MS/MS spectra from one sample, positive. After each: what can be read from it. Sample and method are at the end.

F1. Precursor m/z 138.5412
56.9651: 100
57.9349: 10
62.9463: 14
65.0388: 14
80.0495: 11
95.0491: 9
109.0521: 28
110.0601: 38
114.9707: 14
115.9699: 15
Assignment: No confident formula. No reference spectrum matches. Elutes at 3.0 min.

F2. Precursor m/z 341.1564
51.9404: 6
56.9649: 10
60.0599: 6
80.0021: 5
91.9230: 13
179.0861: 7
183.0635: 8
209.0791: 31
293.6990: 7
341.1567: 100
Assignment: Tentative composition C15H26NaO7+. This ion alone may not settle the call. Elutes at 5.2 min.

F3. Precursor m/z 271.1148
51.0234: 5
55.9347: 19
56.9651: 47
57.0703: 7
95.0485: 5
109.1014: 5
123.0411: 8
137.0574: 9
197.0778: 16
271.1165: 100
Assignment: Tentative composition C11H20NaO6+. Elutes at 5.8 min.

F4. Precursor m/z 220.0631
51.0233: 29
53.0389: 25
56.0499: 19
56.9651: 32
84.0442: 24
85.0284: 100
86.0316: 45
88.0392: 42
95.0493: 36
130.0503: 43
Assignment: Tentative composition C8H14NO4S+. This spectrum alone may not be enough to confirm it. Confidence 0.81. Elutes at 2.3 min.
Fragment ions: 51.0233 = C4H3+; 53.0389 = C4H5+; 56.0499 = C3H6N+; 84.0442 = C4H6NO+; 85.0284 = C4H5O2+; 88.0392 = C3H6NO2+; 95.0493 = C6H7O+; 130.0503 = C5H8NO3+ (loss of C3H6OS)

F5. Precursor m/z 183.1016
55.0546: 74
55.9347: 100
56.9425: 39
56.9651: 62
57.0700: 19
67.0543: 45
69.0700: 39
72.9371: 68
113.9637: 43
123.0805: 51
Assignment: Tentative composition C10H15O3+. Much of the strong signal is not assigned to this ion. Elutes at 4.8 min.

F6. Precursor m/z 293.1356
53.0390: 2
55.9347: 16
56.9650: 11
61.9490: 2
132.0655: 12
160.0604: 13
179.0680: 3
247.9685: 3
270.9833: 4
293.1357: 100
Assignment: Small ions: 132.0655 C5H10NO3+, 53.0390 C4H5+. No confident formula. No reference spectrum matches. Elutes at 5.8 min.

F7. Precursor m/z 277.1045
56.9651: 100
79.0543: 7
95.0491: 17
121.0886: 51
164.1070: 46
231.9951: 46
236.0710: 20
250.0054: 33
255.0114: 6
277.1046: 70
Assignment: Small ions: 95.0491 C6H7O+, 79.0543 C6H7+. No confident formula. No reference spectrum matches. Elutes at 6.2 min.

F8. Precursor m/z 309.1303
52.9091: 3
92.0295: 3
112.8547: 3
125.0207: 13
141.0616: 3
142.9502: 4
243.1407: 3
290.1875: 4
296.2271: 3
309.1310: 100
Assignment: Tentative composition C14H22NaO6+. Elutes at 5.4 min.

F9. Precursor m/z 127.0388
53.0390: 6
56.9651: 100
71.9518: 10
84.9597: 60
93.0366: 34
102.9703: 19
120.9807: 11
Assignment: Tentative composition C6H7O3+. This spectrum alone may not be enough to confirm it. Much of the strong signal is not assigned to this ion. Elutes at 4.6 min.

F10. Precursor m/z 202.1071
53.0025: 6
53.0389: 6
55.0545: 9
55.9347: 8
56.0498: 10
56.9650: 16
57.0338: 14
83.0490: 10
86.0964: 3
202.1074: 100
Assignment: Tentative composition C9H16NO4+. Confidence 0.71. Elutes at 2.5 min.
Fragment ions: 53.0025 = C3HO+; 53.0389 = C4H5+; 55.0545 = C4H7+; 56.0498 = C3H6N+; 57.0338 = C3H5O+; 83.0490 = C5H7O+; 86.0964 = C5H12N+; 202.1074 = C9H16NO4+ (precursor)

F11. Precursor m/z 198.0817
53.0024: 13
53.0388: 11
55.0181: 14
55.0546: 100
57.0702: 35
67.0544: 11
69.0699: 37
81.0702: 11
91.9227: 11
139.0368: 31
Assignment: Small ions: 57.0702 C4H9+. No confident formula. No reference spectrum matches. Elutes at 4.9 min.

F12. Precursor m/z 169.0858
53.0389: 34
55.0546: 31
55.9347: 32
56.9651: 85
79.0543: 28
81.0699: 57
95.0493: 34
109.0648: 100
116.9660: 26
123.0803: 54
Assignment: Ion C9H13O3+, likely [M+H]+ of C9H12O3; structure open. Confidence 0.86. Elutes at 5.3 min.
Fragment ions: 53.0389 = C4H5+; 55.0546 = C4H7+; 79.0543 = C6H7+ (loss of C3H6O3); 81.0699 = C6H9+ (loss of C3H4O3); 95.0493 = C6H7O+ (loss of C3H6O2); 109.0648 = C7H9O+ (loss of C2H4O2); 123.0803 = C8H11O+ (loss of CH2O2)

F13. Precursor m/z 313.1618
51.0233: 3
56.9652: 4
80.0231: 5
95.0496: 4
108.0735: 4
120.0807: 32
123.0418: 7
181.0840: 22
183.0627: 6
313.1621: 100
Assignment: Small ions: 120.0807 C8H10N+, 95.0496 C6H7O+, 51.0233 C4H3+. No confident formula. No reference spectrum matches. Elutes at 6.3 min.

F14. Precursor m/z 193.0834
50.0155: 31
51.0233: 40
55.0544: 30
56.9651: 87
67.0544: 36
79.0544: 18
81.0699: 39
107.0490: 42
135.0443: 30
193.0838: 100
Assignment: Small ions: 81.0699 C6H9+, 79.0544 C6H7+, 67.0544 C5H7+, 55.0544 C4H7+, 51.0233 C4H3+. No confident formula. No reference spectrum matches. Elutes at 5.4 min.

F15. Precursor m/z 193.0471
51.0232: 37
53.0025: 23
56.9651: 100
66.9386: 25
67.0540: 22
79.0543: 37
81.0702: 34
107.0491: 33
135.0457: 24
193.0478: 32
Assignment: Small ions: 107.0491 C7H7O+, 81.0702 C6H9+, 79.0543 C6H7+, 67.0540 C5H7+, 51.0232 C4H3+. No confident formula. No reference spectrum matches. Elutes at 4.7 min.

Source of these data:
Source: Homo sapiens
Mass spectrometer: Q Exactive
Run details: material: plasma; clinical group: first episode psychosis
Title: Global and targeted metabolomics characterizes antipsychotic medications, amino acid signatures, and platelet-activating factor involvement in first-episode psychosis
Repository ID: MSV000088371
